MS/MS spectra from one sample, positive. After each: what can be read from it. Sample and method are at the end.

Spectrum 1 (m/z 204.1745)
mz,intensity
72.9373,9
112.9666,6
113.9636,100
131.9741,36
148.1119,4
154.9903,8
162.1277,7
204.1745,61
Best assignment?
Ion formula probably C14H22N+. This spectrum alone may not be enough to confirm it. Some main peaks are unassigned, so the spectrum may be mixed. Elutes at 8.7 min.

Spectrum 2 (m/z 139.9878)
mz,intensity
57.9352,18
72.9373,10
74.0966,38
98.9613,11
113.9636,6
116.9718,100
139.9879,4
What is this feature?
Probably not a sample metabolite as such: nickel adduct ion, NiC4H6N2+. Elutes at 8.7 min.

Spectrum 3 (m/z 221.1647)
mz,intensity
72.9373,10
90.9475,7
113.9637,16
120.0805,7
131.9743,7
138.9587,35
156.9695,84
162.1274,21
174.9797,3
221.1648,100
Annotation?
Reads as inorganic or metal-containing ion. Elutes at 8.7 min.

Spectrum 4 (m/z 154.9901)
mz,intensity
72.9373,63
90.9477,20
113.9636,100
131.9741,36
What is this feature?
Reads as inorganic or metal-containing ion. Elutes at 8.7 min.

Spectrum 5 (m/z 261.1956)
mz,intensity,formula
202.1593,17,C14H20N+ (loss of C2H5NO)
217.1675,5,
219.1870,4,
261.1959,100,precursor
What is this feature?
Likely formula C16H24N2O ([M+H]+, ion C16H25N2O+). Elutes at 8.8 min.

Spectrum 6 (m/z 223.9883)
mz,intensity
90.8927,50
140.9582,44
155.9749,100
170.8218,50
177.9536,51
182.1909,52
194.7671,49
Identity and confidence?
Reads as inorganic or metal-containing ion. Elutes at 8.8 min.

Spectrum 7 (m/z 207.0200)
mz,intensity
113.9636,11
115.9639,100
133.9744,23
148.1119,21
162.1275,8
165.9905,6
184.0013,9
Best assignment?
Reads as inorganic or metal-containing ion. This scan alone may not settle the call. Elutes at 8.8 min.

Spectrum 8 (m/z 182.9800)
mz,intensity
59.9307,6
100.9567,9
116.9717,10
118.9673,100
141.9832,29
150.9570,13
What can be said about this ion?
Reads as inorganic or metal-containing ion. Elutes at 8.8 min.

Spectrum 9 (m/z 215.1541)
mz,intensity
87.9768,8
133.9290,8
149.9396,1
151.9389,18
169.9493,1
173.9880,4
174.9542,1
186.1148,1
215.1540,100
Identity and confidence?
Reads as inorganic or metal-containing ion. Elutes at 8.8 min.

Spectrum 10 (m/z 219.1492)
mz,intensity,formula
72.0807,2,C4H10N+
82.9448,2,
83.1144,1,
115.8713,2,
134.0961,4,C9H12N+ (loss of C4H7NO)
148.1122,24,C10H14N+ (loss of C3H5NO)
149.1138,2,
154.9739,4,
155.9331,3,
160.1124,7,C11H14N+ (loss of C2H5NO)
162.1276,8,C11H16N+ (loss of C2H3NO)
174.1278,14,C12H16N+ (loss of CH3NO)
176.1436,15,C12H18N+ (loss of HNCO)
177.1132,2,
188.1436,2,
202.1579,4,
219.1492,100,precursor
What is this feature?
Likely formula C13H18N2O ([M+H]+, ion C13H19N2O+). Elutes at 8.8 min.

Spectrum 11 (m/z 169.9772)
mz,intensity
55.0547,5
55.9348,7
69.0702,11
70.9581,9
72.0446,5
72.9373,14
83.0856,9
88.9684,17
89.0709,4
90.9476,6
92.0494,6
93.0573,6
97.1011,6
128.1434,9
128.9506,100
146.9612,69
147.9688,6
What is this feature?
Reads as inorganic or metal-containing ion. Elutes at 8.8 min.

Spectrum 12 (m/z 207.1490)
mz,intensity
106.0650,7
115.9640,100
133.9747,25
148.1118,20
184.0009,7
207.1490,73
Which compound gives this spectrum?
Low-mass fragments fit 148.1118 C10H14N+, 106.0650 C7H8N+. Formula: undetermined. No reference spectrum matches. Elutes at 8.8 min.

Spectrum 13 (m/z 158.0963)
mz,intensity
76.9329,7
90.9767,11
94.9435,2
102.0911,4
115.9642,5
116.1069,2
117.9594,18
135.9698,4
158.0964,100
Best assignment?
Reads as inorganic or metal-containing ion. Elutes at 8.9 min.

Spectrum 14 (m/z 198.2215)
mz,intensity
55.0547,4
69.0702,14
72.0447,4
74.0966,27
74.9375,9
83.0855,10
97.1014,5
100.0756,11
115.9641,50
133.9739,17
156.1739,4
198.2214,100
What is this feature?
Likely formula C13H27N ([M+H]+, ion C13H28N+). Elutes at 8.9 min.

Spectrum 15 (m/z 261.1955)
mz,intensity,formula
55.0539,5,C4H7+
55.0642,3,
160.1120,6,C11H14N+
162.1272,7,C11H16N+ (loss of C5H9NO)
202.1588,25,C14H20N+ (loss of C2H5NO)
261.1953,100,precursor
Annotation?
Likely formula C16H24N2O ([M+H]+, ion C16H25N2O+). Elutes at 8.9 min.
Possible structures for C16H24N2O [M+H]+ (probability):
- CC1CC2CC3=C(CCC(=O)N3)C3(C1)NCCCC23 (0.12)
- CC(=NO)C(C)(C)N1CCC(c2ccccc2)CC1 (0.08)
- CNC1C(=O)N(C(C)C)CC(C)(C)c2ccccc21 (0.03)
- something else (0.77)

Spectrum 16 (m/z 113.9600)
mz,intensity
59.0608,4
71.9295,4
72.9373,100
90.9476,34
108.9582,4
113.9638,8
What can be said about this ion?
Reads as inorganic or metal-containing ion. Elutes at 9.0 min.

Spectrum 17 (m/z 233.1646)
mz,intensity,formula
104.0076,2,
143.0272,1,
148.1121,16,C10H14N+ (loss of C4H7NO)
162.1277,8,C11H16N+ (loss of C3H5NO)
174.1276,23,C12H16N+ (loss of C2H5NO)
176.1433,3,C12H18N+ (loss of C2H3NO)
188.1430,5,C13H18N+ (loss of CH3NO)
190.1584,6,C13H20N+ (loss of HNCO)
216.1740,2,
233.1646,100,precursor
Annotation?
Likely formula C14H20N2O ([M+H]+, ion C14H21N2O+). Elutes at 9.0 min.

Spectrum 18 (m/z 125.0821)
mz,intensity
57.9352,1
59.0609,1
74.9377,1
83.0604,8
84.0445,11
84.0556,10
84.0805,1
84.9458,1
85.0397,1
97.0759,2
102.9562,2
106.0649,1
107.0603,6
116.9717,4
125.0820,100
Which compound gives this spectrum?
Ion formula probably C5H9N4+. Elutes at 9.0 min.

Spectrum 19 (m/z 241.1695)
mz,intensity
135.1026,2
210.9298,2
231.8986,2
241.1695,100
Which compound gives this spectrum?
Ion formula probably C16H21N2+. Elutes at 9.0 min.

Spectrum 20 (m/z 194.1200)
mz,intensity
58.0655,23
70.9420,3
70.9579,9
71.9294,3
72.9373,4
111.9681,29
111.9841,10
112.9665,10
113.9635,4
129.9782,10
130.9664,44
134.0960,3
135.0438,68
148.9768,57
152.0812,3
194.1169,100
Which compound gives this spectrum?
Likely formula C11H15NO2 ([M+H]+, ion C11H16NO2+). Elutes at 9.0 min.

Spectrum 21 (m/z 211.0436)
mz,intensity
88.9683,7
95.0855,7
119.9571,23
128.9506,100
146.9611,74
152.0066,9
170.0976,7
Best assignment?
Reads as inorganic or metal-containing ion. Elutes at 9.1 min.

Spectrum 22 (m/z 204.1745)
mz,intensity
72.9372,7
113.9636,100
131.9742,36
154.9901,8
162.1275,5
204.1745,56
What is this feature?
Ion formula probably C14H22N+. This spectrum alone may not be enough to confirm it. Some main peaks are unassigned, so the spectrum may be mixed. Elutes at 9.1 min.

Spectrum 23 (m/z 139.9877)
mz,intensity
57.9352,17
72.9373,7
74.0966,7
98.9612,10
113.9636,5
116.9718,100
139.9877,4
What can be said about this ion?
Probably not a sample metabolite as such: nickel adduct ion, NiC4H6N2+. Elutes at 9.1 min.

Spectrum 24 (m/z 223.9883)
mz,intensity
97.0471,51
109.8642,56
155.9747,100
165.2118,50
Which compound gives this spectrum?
Reads as inorganic or metal-containing ion. This scan alone may not settle the call. Elutes at 9.1 min.

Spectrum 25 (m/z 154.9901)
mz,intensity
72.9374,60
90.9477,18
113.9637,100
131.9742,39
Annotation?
Reads as inorganic or metal-containing ion. Elutes at 9.1 min.

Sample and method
Sample origin: Rattus
Instrument: Q Exactive
Preparation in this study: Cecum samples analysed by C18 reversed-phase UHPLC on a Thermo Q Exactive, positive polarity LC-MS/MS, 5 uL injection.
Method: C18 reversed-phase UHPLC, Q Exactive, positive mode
Material: cecum
Project: SEED - Rat Cecum
Repository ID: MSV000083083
